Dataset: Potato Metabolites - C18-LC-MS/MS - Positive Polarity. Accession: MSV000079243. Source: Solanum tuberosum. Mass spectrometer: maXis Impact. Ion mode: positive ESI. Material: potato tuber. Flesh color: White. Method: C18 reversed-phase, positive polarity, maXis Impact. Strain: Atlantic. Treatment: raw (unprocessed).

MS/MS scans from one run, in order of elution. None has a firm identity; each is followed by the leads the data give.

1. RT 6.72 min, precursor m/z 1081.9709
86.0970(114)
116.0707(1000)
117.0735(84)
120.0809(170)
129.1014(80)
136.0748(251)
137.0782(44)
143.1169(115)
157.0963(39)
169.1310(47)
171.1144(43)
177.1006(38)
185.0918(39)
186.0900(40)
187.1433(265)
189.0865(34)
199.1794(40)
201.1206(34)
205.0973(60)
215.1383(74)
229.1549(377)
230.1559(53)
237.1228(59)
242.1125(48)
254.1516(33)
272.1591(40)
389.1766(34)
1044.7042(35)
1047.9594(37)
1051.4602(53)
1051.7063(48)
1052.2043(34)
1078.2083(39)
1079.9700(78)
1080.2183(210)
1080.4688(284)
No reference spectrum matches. No formula scored well. By mass alone: 120.0809 C8H10N+, 116.0707 C5H10NO2+, 86.0970 C5H12N+.

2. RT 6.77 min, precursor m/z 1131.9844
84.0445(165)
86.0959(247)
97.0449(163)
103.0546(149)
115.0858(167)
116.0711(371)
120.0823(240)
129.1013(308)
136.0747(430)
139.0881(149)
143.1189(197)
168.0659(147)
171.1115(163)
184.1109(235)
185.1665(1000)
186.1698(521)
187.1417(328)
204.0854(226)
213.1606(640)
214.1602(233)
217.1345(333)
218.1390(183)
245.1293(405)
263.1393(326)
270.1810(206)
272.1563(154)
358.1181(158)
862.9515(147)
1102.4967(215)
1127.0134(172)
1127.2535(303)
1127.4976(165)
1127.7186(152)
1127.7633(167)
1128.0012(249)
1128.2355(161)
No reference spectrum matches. No formula scored well. By mass alone: 143.1189 C7H15N2O+, 116.0711 C5H10NO2+, 115.0858 C5H11N2O+, 103.0546 C8H7+, 86.0959 C5H12N+, 84.0445 C4H6NO+.

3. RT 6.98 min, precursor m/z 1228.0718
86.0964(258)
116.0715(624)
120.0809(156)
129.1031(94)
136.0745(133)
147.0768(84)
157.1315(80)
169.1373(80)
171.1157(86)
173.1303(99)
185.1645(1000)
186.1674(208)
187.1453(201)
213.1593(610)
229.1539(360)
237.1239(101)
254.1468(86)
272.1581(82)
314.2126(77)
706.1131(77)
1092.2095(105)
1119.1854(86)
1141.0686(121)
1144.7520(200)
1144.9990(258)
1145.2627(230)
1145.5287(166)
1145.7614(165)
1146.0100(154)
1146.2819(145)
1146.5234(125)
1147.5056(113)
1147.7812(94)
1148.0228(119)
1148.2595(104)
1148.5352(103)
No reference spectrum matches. No formula scored well. By mass alone: 129.1031 C6H13N2O+, 120.0809 C8H10N+, 116.0715 C5H10NO2+, 86.0964 C5H12N+.

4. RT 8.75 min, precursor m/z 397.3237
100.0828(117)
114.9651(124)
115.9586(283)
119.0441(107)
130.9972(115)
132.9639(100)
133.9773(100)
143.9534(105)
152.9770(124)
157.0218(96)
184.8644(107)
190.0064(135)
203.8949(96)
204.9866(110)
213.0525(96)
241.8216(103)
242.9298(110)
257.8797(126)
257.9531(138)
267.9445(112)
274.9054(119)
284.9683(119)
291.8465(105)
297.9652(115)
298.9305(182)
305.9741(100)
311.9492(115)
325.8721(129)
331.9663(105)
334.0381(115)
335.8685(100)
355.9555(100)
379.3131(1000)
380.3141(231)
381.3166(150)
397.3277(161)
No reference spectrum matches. Tentative formulas, best first: C26H41N2O+, score 0.13. Precursor loses H2O to 379.3131.
